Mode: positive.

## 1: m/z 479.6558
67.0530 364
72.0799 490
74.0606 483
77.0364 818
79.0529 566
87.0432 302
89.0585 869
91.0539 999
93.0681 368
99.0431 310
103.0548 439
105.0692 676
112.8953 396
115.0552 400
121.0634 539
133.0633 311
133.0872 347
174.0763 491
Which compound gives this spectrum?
By mass alone: 174.0763 C7H12NO4+, 91.0539 C7H7+. Retention 251 s.

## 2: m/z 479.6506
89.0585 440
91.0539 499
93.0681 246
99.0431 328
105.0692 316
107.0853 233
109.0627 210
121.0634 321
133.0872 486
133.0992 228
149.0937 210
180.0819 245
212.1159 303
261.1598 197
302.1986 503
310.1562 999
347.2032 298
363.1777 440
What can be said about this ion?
By mass alone: 107.0853 C8H11+, 91.0539 C7H7+. Retention 255 s.

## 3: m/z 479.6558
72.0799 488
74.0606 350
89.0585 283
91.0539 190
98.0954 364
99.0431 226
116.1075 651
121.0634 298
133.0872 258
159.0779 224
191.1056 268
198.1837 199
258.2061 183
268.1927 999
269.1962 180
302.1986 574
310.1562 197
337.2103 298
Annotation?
By mass alone: 116.1075 C6H14NO+, 91.0539 C7H7+. Retention 251 s.

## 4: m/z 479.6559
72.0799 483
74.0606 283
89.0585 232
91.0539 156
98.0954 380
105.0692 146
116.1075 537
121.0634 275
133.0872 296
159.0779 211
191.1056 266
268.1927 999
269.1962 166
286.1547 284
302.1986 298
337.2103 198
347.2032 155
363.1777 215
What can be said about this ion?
By mass alone: 116.1075 C6H14NO+, 91.0539 C7H7+. Retention 249 s.

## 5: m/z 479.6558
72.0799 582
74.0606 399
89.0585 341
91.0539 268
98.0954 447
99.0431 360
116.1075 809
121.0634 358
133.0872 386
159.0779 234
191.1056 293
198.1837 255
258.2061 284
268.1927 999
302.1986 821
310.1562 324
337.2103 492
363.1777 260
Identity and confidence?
By mass alone: 116.1075 C6H14NO+, 91.0539 C7H7+. Retention 251 s.

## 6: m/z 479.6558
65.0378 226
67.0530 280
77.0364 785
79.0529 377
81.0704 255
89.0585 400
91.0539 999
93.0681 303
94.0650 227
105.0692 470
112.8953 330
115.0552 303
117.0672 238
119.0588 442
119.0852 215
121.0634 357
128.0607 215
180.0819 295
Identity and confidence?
By mass alone: 119.0852 C9H11+, 94.0650 C6H8N+, 91.0539 C7H7+. Retention 255 s.

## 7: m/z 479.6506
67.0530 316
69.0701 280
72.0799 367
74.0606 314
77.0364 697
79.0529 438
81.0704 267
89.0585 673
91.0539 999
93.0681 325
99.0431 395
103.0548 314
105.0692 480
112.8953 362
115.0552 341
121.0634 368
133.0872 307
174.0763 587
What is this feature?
By mass alone: 174.0763 C7H12NO4+, 103.0548 C8H7+, 91.0539 C7H7+, 69.0701 C5H9+. Retention 252 s.

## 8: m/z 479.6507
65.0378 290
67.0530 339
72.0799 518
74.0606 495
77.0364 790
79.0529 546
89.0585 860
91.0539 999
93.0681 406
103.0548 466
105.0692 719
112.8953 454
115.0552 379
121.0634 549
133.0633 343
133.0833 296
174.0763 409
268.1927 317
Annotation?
By mass alone: 174.0763 C7H12NO4+, 91.0539 C7H7+. Retention 250 s.

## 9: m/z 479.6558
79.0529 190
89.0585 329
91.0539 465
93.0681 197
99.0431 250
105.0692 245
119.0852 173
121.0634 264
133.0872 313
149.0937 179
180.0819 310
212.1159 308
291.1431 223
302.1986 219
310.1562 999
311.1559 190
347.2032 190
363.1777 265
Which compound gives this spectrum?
By mass alone: 119.0852 C9H11+, 91.0539 C7H7+. Retention 256 s.

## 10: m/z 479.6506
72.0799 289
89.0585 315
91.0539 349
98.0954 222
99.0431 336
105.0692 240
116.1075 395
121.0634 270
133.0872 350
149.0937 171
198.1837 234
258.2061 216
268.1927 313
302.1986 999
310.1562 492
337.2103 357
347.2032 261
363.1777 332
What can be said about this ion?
By mass alone: 116.1075 C6H14NO+, 91.0539 C7H7+. Retention 253 s.

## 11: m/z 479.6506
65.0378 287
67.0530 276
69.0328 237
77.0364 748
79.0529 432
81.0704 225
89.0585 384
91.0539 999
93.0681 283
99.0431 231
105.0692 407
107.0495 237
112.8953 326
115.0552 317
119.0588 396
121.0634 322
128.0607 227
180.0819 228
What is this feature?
By mass alone: 107.0495 C7H7O+, 91.0539 C7H7+. Retention 255 s.

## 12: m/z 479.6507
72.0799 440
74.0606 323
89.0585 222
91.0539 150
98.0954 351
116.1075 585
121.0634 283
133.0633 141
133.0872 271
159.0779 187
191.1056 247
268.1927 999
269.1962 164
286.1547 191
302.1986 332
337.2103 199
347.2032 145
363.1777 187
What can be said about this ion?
By mass alone: 116.1075 C6H14NO+, 91.0539 C7H7+. Retention 250 s.

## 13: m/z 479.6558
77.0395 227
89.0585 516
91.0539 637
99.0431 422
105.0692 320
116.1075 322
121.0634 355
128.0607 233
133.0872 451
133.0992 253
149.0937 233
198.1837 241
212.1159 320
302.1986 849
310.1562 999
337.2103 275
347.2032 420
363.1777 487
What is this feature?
By mass alone: 116.1075 C6H14NO+, 91.0539 C7H7+. Retention 254 s.

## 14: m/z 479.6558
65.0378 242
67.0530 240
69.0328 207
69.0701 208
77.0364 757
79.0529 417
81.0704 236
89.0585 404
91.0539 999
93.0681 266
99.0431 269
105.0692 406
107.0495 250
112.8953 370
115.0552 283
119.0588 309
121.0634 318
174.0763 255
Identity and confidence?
By mass alone: 174.0763 C7H12NO4+, 107.0495 C7H7O+, 91.0539 C7H7+, 69.0701 C5H9+. Retention 254 s.

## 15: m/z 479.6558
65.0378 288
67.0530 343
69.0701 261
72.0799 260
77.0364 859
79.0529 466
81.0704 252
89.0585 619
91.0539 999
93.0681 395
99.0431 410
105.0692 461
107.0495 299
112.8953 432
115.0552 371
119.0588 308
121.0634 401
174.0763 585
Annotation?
By mass alone: 174.0763 C7H12NO4+, 107.0495 C7H7O+, 91.0539 C7H7+, 69.0701 C5H9+. Retention 253 s.

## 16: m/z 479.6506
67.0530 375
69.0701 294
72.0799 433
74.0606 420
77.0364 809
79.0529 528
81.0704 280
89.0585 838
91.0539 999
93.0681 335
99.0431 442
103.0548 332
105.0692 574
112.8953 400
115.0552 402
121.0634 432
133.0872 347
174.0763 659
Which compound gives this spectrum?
By mass alone: 174.0763 C7H12NO4+, 103.0548 C8H7+, 91.0539 C7H7+, 69.0701 C5H9+. Retention 252 s.

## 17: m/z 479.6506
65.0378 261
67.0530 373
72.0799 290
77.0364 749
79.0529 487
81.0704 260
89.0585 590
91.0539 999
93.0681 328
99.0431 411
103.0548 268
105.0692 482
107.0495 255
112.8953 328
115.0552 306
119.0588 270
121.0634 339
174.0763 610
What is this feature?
By mass alone: 174.0763 C7H12NO4+, 107.0495 C7H7O+, 103.0548 C8H7+, 91.0539 C7H7+. Retention 253 s.

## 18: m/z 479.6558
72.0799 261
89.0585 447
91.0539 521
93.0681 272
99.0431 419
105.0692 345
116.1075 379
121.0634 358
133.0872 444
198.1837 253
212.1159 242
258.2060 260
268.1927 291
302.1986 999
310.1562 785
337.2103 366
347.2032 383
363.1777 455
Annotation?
By mass alone: 116.1075 C6H14NO+, 91.0539 C7H7+. Retention 254 s.

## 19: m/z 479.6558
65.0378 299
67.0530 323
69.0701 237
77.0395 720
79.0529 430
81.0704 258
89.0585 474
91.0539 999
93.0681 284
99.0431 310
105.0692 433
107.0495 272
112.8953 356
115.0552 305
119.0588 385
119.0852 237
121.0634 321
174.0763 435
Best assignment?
By mass alone: 174.0763 C7H12NO4+, 119.0852 C9H11+, 107.0495 C7H7O+, 91.0539 C7H7+, 69.0701 C5H9+. Retention 254 s.

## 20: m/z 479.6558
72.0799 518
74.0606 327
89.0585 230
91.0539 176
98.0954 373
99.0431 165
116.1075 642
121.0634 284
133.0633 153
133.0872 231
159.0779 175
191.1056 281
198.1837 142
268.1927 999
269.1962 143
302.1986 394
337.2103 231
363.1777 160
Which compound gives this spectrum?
By mass alone: 116.1075 C6H14NO+, 91.0539 C7H7+. Retention 250 s.

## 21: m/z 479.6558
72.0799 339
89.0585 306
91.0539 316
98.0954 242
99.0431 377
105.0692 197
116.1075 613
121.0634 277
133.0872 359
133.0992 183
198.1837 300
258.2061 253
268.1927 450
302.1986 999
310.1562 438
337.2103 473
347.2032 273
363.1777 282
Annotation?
By mass alone: 116.1075 C6H14NO+, 91.0539 C7H7+. Retention 253 s.

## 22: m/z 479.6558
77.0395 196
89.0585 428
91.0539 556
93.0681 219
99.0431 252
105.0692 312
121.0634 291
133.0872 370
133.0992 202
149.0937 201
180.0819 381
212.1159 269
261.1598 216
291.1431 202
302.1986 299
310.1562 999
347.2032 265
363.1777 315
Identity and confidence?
By mass alone: 91.0539 C7H7+. Retention 255 s.

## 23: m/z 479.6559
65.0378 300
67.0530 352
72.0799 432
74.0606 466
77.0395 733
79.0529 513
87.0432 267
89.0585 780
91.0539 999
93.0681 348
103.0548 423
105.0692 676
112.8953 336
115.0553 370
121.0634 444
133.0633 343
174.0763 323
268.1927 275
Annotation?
By mass alone: 174.0763 C7H12NO4+, 91.0539 C7H7+. Retention 250 s.

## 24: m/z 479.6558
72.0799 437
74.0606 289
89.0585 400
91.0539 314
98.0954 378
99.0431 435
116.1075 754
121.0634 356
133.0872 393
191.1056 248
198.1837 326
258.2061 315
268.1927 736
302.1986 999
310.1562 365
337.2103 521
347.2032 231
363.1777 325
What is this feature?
By mass alone: 116.1075 C6H14NO+, 91.0539 C7H7+. Retention 252 s.

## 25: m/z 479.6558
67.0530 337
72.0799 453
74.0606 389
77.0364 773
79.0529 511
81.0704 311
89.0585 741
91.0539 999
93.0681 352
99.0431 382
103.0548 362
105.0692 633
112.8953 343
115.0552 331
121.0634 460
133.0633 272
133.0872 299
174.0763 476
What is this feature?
By mass alone: 174.0763 C7H12NO4+, 103.0548 C8H7+, 91.0539 C7H7+. Retention 251 s.

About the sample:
Organism listed for the study: Water
Sample: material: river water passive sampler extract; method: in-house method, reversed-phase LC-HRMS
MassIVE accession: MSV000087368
